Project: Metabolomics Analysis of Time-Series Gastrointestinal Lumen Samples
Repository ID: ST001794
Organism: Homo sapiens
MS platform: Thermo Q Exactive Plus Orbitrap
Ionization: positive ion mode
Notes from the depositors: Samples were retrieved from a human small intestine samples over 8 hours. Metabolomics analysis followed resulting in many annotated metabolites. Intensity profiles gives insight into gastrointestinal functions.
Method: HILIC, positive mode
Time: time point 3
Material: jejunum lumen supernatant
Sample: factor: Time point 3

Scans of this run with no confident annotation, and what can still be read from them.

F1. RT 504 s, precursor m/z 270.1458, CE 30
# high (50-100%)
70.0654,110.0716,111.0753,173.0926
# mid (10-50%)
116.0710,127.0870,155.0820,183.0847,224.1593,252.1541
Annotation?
Tentatively Pro-Gly-Pro, O=C(NCC(=O)N1CCCC1C(=O)O)C1CCCN1 or a related isomer (C12H19N3O4, [M+H]+). The spectrum may be mixed.
Peak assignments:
- 173.0926 = C7H13N2O3+ (loss of C5H7NO)
- 155.0820 = C7H11N2O2+ (loss of C5H9NO2)
- 127.0870 = C6H11N2O+ (loss of C6H9NO3)
- 116.0710 = C5H10NO2+ (loss of C7H10N2O2)
- 110.0716 = C5H8N3+ (loss of C7H12O4)
- 70.0654 = C4H8N+
Ranked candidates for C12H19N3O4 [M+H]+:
- Pro-Gly-Pro, O=C(NCC(=O)N1CCCC1C(=O)O)C1CCCN1, p=0.06
- Gly-Pro-Pro, NCC(=O)N1CCCC1C(=O)N1CCCC1C(=O)O, p=0.06
- other, p=0.88

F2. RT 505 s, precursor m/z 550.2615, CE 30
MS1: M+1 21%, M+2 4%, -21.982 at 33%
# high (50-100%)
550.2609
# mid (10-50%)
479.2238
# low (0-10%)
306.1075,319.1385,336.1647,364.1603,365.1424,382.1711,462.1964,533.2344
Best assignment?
Precursor loses NH3 to 533.2344. No confident formula. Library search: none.

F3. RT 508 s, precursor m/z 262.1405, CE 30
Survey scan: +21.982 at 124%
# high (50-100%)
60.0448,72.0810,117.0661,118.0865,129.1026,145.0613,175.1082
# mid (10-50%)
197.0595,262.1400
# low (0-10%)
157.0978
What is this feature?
Tentatively Ser-Gly-Val, CC(C)C(NC(=O)CNC(=O)C(N)CO)C(=O)O or a related isomer (C10H19N3O5, [M+H]+). Class: Carboxylic acids and derivatives.
Peak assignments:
- 262.1400 = C10H20N3O5+ (precursor)
- 175.1082 = C7H15N2O3+ (loss of C3H5NO2)
- 157.0978 = C7H13N2O2+ (loss of C3H7NO3)
- 145.0613 = C5H9N2O3+ (loss of C5H11NO2)
- 129.1026 = C6H13N2O+ (loss of C4H7NO4)
- 118.0865 = C5H12NO2+ (loss of C5H8N2O3)
- 117.0661 = C4H9N2O2+ (loss of C6H11NO3)
- 72.0810 = C4H10N+ (loss of C6H10N2O5)
- 60.0448 = C2H6NO+
Ranked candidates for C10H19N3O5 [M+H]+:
- Ser-Gly-Val, CC(C)C(NC(=O)CNC(=O)C(N)CO)C(=O)O, p=0.61
- other, p=0.39
